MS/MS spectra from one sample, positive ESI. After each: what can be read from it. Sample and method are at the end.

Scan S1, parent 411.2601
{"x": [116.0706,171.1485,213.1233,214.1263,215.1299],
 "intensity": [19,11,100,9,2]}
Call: Likely CC(C)C(N)C(=O)NC(C(=O)N1CCCC1C(=O)N1CCCC1C(=O)O)C(C)C or a close isomer (C20H34N4O5, [M+H]+). Estimated probability 0.78. Eluted at 1.9 min.
Annotated peaks: 213.1233 C10H17N2O3+ | 171.1485 C9H19N2O+ | 116.0706 C5H10NO2+
Structure candidates for C20H34N4O5 [M+H]+, most likely first: CC(C)C(N)C(=O)NC(C(=O)N1CCCC1C(=O)N1CCCC1C(=O)O)C(C)C (78%) | not listed (22%)

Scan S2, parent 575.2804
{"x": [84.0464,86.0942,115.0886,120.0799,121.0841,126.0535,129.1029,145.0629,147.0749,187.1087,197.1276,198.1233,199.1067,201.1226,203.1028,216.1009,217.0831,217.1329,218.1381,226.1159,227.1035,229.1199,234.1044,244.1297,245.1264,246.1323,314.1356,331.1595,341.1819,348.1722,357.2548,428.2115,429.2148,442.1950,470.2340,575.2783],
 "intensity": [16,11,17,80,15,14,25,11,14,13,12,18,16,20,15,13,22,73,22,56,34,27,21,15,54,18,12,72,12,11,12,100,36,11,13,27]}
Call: Likely NC(=O)CCC(NC(=O)C1CCCN1C(=O)C1CCCN1C(=O)C(N)Cc1ccccc1)C(=O)NC(CO)C(=O)O or a close isomer (C27H38N6O8, [M+H]+). Estimated probability 0.73. Eluted at 2.1 min.
Annotated peaks: 575.2783 C27H39N6O8+ precursor | 470.2340 C25H32N3O6+ | 357.2548 C22H33N2O2+ | 244.1297 C10H18N3O4+ | 234.1044 C15H12N3+ | 226.1159 C5H16N5O5+ | 217.1329 C13H17N2O+ | 216.1009 C13H14NO2+ | 201.1226 C9H17N2O3+ | 199.1067 C9H15N2O3+ | 198.1233 C9H16N3O2+ | 197.1276 C10H17N2O2+ | 187.1087 C8H15N2O3+ | 129.1029 C6H13N2O+ | 120.0799 C8H10N+ | 84.0464 C4H6NO+
Structure candidates for C27H38N6O8 [M+H]+, most likely first: NC(=O)CCC(NC(=O)C1CCCN1C(=O)C1CCCN1C(=O)C(N)Cc1ccccc1)C(=O)NC(CO)C(=O)O (73%) | not listed (27%)

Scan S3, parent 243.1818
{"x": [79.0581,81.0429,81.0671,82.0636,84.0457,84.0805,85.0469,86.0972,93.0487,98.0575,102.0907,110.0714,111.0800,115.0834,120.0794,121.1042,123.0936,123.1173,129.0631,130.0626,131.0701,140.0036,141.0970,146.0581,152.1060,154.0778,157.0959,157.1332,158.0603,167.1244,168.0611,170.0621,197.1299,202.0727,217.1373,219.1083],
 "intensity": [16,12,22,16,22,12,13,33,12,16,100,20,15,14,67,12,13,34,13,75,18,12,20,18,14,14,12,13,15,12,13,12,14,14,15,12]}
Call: Fragments with one fitting formula: 123.0936 C7H11N2+, 86.0972 C5H12N+, 84.0805 C5H10N+, 84.0457 C4H6NO+. Formula candidates: C11H23N4O2+ 0.20. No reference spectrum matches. Eluted at 2.1 min.

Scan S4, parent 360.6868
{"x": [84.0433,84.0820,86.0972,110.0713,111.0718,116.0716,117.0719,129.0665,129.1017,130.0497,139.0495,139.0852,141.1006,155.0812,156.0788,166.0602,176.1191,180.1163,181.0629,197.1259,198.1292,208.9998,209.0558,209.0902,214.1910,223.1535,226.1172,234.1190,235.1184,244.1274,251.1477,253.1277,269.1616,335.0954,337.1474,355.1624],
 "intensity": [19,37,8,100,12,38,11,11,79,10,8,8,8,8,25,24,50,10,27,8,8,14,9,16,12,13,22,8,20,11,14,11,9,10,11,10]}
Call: Fragments with one fitting formula: 116.0716 C5H10NO2+, 86.0972 C5H12N+, 84.0820 C5H10N+. No confident formula. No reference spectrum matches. Eluted at 1.9 min.

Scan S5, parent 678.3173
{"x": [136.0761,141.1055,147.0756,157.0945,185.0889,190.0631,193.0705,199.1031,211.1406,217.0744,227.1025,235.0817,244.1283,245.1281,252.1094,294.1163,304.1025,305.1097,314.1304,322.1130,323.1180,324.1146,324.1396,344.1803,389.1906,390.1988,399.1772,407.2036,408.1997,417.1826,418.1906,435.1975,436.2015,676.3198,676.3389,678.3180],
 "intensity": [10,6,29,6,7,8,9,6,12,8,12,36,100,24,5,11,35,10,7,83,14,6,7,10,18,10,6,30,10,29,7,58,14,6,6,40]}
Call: Tentative composition C29H44N9O10+. Estimated probability 0.61. Eluted at 2.0 min.
Annotated peaks: 678.3180 C29H44N9O10+ precursor | 136.0761 C8H10NO+

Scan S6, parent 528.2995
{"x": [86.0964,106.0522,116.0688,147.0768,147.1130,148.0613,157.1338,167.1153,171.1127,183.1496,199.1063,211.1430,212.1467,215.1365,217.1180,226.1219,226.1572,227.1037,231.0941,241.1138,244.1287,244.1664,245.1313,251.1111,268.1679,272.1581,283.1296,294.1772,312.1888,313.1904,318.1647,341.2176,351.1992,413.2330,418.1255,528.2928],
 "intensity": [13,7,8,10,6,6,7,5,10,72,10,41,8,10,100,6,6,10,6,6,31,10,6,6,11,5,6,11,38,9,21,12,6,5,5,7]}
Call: C24H42N5O8+; most likely C24H41N5O8 as [M+H]+. No structure assigned. Estimated probability 0.89. Eluted at 2.0 min.
Annotated peaks: 294.1772 C10H24N5O5+ | 283.1296 C13H19N2O5+ | 244.1664 C11H22N3O3+ | 244.1287 C10H18N3O4+ | 241.1138 C6H17N4O6+ | 227.1037 C10H15N2O4+ | 226.1219 C15H16NO+ | 217.1180 C9H17N2O4+ | 211.1430 C11H19N2O2+ | 183.1496 C10H19N2O+ | 171.1127 C8H15N2O2+ | 167.1153 C4H15N4O3+ | 157.1338 C8H17N2O+ | 147.1130 C6H15N2O2+ | 147.0768 C5H11N2O3+ | 86.0964 C5H12N+

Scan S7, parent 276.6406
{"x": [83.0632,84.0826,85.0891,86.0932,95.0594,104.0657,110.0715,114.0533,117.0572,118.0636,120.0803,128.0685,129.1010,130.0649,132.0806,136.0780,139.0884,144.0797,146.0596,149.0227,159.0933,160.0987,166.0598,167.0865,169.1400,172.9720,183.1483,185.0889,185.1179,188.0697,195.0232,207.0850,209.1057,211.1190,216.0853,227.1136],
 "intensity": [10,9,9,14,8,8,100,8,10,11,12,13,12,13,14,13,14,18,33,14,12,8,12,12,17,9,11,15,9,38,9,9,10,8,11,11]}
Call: No confident formula. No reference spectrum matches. Eluted at 2.0 min.

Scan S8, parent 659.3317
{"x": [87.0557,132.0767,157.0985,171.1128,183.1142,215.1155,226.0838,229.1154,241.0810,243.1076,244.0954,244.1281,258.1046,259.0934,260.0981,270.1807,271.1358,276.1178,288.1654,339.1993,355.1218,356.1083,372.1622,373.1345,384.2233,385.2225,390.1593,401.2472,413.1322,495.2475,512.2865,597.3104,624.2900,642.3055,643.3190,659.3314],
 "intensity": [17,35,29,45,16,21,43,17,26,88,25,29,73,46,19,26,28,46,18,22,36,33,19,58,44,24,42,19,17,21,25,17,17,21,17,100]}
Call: C27H47N8O11+; most likely C27H46N8O11 as [M+H]+. No structure assigned. Estimated probability 0.85. Eluted at 2.0 min.
Annotated peaks: 659.3314 C27H47N8O11+ precursor | 642.3055 C27H44N7O11+ (NH3 lost) | 413.1322 C16H21N4O9+ | 270.1807 C13H24N3O3+ | 183.1142 C9H15N2O2+ | 171.1128 C8H15N2O2+ | 157.0985 C7H13N2O2+ | 132.0767 C4H10N3O2+ | 87.0557 C3H7N2O+
Structure candidates for C27H46N8O11 [M+H]+, most likely first: CCC(C)C(N)C(=O)NCC(=O)NC(C(=O)NC(CC(N)=O)C(=O)NC(CCC(N)=O)C(=O)NC(CCC(=O)O)C(=O)O)C(C)C (in silico) (16%) | not listed (84%)

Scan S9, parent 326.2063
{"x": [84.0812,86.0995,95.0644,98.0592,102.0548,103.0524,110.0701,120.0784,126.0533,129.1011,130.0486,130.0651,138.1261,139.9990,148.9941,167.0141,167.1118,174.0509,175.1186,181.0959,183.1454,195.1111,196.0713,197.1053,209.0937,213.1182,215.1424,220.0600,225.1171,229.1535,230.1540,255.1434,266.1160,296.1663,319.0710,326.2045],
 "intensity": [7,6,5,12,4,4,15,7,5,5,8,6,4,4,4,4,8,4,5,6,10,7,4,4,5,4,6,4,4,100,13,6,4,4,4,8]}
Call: Tentative composition C16H28N3O4+. Estimated probability 0.58. Eluted at 1.9 min.
Annotated peaks: 326.2045 C16H28N3O4+ precursor | 229.1535 C11H21N2O3+ (C5H7NO lost) | 215.1424 C15H19O+ | 209.0937 C10H13N2O3+ | 195.1111 C10H15N2O2+ | 181.0959 C9H13N2O2+ | 130.0651 C9H8N+ | 130.0486 C5H8NO3+ | 129.1011 C6H13N2O+ | 126.0533 C6H8NO2+ | 110.0701 C5H8N3+ | 102.0548 C4H8NO2+ | 98.0592 C5H8NO+ | 84.0812 C5H10N+
Structure candidates for C16H27N3O4 [M+H]+, most likely first: Pro-Pro-Ile, CCC(C)C(NC(=O)C1CCCN1C(=O)C1CCCN1)C(=O)O (14%) | not listed (86%)

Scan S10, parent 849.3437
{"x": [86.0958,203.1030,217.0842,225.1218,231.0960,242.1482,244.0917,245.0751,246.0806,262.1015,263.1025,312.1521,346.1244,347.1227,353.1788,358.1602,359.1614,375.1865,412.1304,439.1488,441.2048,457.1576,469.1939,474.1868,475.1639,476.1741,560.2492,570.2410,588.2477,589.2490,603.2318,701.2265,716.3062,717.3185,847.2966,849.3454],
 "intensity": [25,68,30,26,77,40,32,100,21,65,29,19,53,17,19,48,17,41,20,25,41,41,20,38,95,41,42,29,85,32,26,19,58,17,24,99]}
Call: Tentative composition C33H53N8O18+. Estimated probability 0.67. Eluted at 2.1 min.
Annotated peaks: 849.3454 C33H53N8O18+ precursor | 86.0958 C5H12N+

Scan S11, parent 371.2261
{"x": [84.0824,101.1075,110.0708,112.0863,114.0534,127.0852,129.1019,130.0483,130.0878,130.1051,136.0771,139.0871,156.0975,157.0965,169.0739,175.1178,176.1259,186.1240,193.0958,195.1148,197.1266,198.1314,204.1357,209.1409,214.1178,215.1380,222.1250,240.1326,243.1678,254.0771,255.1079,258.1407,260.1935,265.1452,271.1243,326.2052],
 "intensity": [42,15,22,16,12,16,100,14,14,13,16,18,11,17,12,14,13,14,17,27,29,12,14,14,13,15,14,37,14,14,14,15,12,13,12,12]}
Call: Precursor loses CH3NO to 326.2052. Fragments with one fitting formula: 101.1075 C5H13N2+, 84.0824 C5H10N+. No confident formula. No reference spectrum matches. Eluted at 2.1 min.

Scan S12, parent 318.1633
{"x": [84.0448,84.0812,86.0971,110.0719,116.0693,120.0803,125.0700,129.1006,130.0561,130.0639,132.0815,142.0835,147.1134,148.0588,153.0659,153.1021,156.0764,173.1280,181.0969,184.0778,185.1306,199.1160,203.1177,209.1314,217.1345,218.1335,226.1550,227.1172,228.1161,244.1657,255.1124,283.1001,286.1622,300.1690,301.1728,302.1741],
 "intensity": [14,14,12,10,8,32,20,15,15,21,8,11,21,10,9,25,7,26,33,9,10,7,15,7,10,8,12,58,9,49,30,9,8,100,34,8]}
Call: Tentative composition C13H24N3O6+. This scan alone may not settle the call. Estimated probability 0.68. Eluted at 2.2 min.
Annotated peaks: 244.1657 C11H22N3O3+ (C2H2O3 lost) | 226.1550 C11H20N3O2+ (C2H4O4 lost) | 203.1177 C12H15N2O+ | 185.1306 C9H17N2O2+ | 184.0778 C12H10NO+ | 181.0969 C9H13N2O2+ | 173.1280 C8H17N2O2+ | 156.0764 C6H10N3O2+ | 153.1021 C8H13N2O+ | 153.0659 C7H9N2O2+ | 148.0588 C5H10NO4+ | 147.1134 C6H15N2O2+ | 132.0815 C9H10N+ | 130.0639 C9H8N+ | 129.1006 C6H13N2O+ | 125.0700 C6H9N2O+ | 120.0803 C8H10N+ | 116.0693 C5H10NO2+ | 110.0719 C5H8N3+ | 86.0971 C5H12N+ | 84.0812 C5H10N+ | 84.0448 C4H6NO+

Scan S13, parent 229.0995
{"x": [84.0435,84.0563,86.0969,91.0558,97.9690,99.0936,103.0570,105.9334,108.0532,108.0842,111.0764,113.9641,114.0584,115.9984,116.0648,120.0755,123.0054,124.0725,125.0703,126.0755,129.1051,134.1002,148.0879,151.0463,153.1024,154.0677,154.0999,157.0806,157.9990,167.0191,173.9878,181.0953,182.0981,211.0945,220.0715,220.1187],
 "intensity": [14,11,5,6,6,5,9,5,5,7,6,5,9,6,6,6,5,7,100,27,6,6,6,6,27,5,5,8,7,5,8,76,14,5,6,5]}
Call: C10H17N2O2S+; most likely C10H16N2O2S as [M+H]+. No structure assigned. This scan alone may not settle the call. Estimated probability 0.92. Eluted at 2.1 min.
Annotated peaks: 181.0953 C9H13N2O2+ (CH4S lost) | 157.0806 C7H13N2S+ (C3H4O2 lost) | 154.0677 C8H12NS+ (C2H5NO2 lost) | 153.1024 C8H13N2O+ (C2H4OS lost) | 125.0703 C6H9N2O+ | 113.9641 C3NO2S+ | 103.0570 C5H11S+ | 99.0936 C5H11N2+ | 97.9690 C3NOS+ | 86.0969 C5H12N+ | 84.0435 C4H6NO+
Structure candidates for C10H16N2O2S [M+H]+, most likely first: cyclo(methionylpropyl), CSCCC1NC(=O)C2CCCN2C1=O (37%) | not listed (63%)

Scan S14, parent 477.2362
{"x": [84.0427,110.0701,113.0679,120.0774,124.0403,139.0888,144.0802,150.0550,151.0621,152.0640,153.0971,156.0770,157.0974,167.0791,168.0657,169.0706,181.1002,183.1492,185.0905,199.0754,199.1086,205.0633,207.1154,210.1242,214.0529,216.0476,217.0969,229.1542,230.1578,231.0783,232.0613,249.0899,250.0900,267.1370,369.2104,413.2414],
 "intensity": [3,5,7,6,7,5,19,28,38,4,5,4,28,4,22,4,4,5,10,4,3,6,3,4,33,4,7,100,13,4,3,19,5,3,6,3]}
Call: C20H37N4O7S+; most likely C20H36N4O7S as [M+H]+. No structure assigned. Estimated probability 0.88. Eluted at 1.9 min.
Annotated peaks: 369.2104 C17H29N4O5+ | 229.1542 C11H21N2O3+ | 217.0969 C12H13N2O2+ | 214.0529 C9H12NO3S+ | 185.0905 C8H13N2O3+ | 183.1492 C10H19N2O+ | 168.0657 C8H10NO3+ | 157.0974 C7H13N2O2+ | 150.0550 C8H8NO2+ | 144.0802 C10H10N+ | 124.0403 C6H6NO2+ | 120.0774 C3H10N3O2+ | 110.0701 C5H8N3+
Structure candidates for C20H36N4O7S [M+H]+, most likely first: CCC(C)C(NC(=O)C1CCCN1C(=O)C(CCS(C)=O)NC(=O)C(N)C(C)O)C(=O)O (in silico) (8%) | CC(C)CC(NC(=O)C1CCCN1C(=O)C(CCS(C)=O)NC(=O)C(N)C(C)O)C(=O)O (in silico) (3%) | not listed (89%)

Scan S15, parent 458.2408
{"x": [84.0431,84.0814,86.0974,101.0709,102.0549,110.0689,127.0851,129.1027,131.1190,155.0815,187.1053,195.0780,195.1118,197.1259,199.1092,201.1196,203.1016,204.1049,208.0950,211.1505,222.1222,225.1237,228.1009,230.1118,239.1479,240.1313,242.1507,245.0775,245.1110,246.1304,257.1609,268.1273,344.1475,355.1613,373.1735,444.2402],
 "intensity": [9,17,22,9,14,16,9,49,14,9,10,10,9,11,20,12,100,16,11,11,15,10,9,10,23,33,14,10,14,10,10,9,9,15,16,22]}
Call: Fragments with one fitting formula: 102.0549 C4H8NO2+, 101.0709 C4H9N2O+, 86.0974 C5H12N+, 84.0814 C5H10N+. No confident formula. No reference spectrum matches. Eluted at 2.2 min.

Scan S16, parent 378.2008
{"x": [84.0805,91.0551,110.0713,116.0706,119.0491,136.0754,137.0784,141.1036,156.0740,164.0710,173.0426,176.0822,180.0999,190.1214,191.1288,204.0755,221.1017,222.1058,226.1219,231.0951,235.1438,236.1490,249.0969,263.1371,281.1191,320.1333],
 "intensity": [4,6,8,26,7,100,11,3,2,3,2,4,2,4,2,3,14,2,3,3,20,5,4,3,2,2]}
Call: Likely Tyr-Val-Pro, CC(C)C(NC(=O)C(N)Cc1ccc(O)cc1)C(=O)N1CCCC1C(=O)O or a close isomer (C19H27N3O5, [M+H]+). Estimated probability 0.76. Eluted at 2.0 min.
Annotated peaks: 235.1438 C13H19N2O2+ | 176.0822 C9H10N3O+ | 136.0754 C8H10NO+ | 119.0491 C8H7O+ | 116.0706 C5H10NO2+ | 110.0713 C5H8N3+ | 91.0551 C7H7+
Structure candidates for C19H27N3O5 [M+H]+, most likely first: Tyr-Val-Pro, CC(C)C(NC(=O)C(N)Cc1ccc(O)cc1)C(=O)N1CCCC1C(=O)O (76%) | not listed (24%)

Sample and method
Source given for the study: environmental samples
Acquired on: maXis
Study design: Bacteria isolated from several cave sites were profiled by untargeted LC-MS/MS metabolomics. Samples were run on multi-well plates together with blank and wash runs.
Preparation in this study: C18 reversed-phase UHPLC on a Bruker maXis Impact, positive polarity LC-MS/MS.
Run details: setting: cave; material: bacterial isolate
Title: Cave Bacteria Metabolic Profiling
